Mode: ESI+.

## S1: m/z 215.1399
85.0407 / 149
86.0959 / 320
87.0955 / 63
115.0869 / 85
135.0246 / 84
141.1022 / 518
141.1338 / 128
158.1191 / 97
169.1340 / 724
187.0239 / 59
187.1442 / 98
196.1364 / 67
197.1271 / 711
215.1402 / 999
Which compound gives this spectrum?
C10H19N2O3+; most likely C10H18N2O3 as [M+H]+. No structure assigned. (p = 0.84). Observed at 0.8 min.
Fragment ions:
85.0407 C3H5N2O+
86.0959 C5H12N+
115.0869 C5H11N2O+
141.1022 C7H13N2O+
169.1340 C9H17N2O+
187.1442 C9H19N2O2+
215.1402 C10H19N2O3+ (precursor)

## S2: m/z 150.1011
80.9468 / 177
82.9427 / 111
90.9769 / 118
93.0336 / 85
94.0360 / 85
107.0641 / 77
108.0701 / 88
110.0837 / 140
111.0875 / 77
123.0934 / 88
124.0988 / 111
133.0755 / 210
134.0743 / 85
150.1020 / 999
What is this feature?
Low-mass fragments fit 133.0755 C8H9N2+. Observed at 9.9 min.

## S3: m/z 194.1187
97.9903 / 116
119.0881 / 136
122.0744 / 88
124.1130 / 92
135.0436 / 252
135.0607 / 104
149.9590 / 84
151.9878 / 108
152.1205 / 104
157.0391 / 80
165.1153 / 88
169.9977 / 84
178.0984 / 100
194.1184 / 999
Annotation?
Tentative composition C11H16NO2+. Observed at 5.2 min.

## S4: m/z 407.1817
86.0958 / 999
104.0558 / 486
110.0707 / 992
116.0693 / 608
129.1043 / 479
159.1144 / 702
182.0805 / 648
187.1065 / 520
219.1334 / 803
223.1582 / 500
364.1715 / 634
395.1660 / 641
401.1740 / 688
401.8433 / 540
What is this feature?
Low-mass fragments fit 110.0707 C5H8N3+, 86.0958 C5H12N+. Commonly read as 110.0707 (histidine immonium), 86.0958 (leucine or isoleucine immonium), though other structures fit. Observed at 1.4 min.

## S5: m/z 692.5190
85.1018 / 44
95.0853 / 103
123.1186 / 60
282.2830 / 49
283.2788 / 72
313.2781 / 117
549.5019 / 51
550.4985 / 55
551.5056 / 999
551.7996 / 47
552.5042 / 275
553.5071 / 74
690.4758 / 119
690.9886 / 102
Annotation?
C37H75NO8P+; most likely C37H74NO8P as [M+H]+. No structure assigned. A better scan would help confirm this. (p = 0.72). Observed at 8.5 min.
Fragment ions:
85.1018 C6H13+
95.0853 C7H11+
313.2781 C22H35N+•
549.5019 C32H70O4P+
550.4985 C31H69NO4P+
551.5056 C35H67O4+

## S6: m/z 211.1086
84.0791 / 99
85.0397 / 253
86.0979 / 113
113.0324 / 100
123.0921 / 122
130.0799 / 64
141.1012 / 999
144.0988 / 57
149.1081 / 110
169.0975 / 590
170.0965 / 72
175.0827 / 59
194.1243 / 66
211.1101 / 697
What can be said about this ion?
Losses from the precursor: C2H2O to 169.0975. Low-mass fragments fit 170.0965 C12H12N+, 123.0921 C7H11N2+, 85.0397 C3H5N2O+. Observed at 0.8 min.

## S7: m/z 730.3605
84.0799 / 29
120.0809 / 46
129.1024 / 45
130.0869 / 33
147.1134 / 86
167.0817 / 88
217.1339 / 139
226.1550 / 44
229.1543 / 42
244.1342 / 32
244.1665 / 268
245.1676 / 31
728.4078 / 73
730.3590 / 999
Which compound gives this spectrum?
C35H52N7O8S+; most likely C35H51N7O8S as [M+H]+. No structure assigned. (p = 0.82). Observed at 2.6 min.
Fragment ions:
84.0799 C5H10N+
120.0809 C8H10N+
129.1024 C6H13N2O+
130.0869 C6H12NO2+
147.1134 C6H15N2O2+
167.0817 C8H11N2O2+
217.1339 C13H17N2O+
226.1550 C11H20N3O2+
229.1543 C11H21N2O3+
244.1665 C11H22N3O3+
730.3590 C35H52N7O8S+ (precursor)
Structure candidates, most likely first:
CSCCC(NC(=O)C(N)CCC(=O)O)C(=O)N1CCCC1C(=O)NC(Cc1ccccc1)C(=O)N1CCCC1C(=O)NC(CCCCN)C(=O)O as [M+H-H2O]+: 0.12
CSCCC(NC(=O)C1CCC(=O)N1)C(=O)N1CCCC1C(=O)NC(Cc1ccccc1)C(=O)N1CCCC1C(=O)NC(CCCCN)C(=O)O as [M+H]+ (in silico): 0.10
other: 0.78

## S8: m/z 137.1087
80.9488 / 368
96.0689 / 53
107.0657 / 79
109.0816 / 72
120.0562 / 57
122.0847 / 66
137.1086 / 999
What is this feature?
Tentative composition C8H13N2+. A better scan would help confirm this. Observed at 9.5 min.

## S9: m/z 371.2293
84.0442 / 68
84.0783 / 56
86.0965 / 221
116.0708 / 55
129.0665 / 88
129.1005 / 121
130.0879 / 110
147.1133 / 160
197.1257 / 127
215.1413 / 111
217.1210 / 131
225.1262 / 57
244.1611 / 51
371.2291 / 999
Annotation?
Composition C17H31N4O5+; not identified further. A better scan would help confirm this. (p = 0.94). Observed at 0.8 min.
Fragment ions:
84.0442 C4H6NO+
86.0965 C5H12N+
116.0708 C5H10NO2+
129.0665 C5H9N2O2+
147.1133 C6H15N2O2+
197.1257 C5H17N4O4+
217.1210 C14H17O2+
371.2291 C17H31N4O5+ (precursor)

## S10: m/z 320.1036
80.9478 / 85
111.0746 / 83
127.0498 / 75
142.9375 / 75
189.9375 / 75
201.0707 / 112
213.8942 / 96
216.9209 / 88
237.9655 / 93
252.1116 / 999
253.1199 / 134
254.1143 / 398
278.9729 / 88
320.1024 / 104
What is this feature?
Low-mass fragments fit 127.0498 C5H7N2O2+. Observed at 4.0 min.

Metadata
MS platform: maXis 4G
Study design: Bacterial isolates cultured from American Gut bloom samples on a plate were analysed by direct injection of untreated culture supernatant. The design is a survey of isolates with solvent and plate blanks, without a treatment comparison.
Method: direct injection, maXis 4G
Run type: blank
Data set: AMG Bloom Attack untreated supernatant
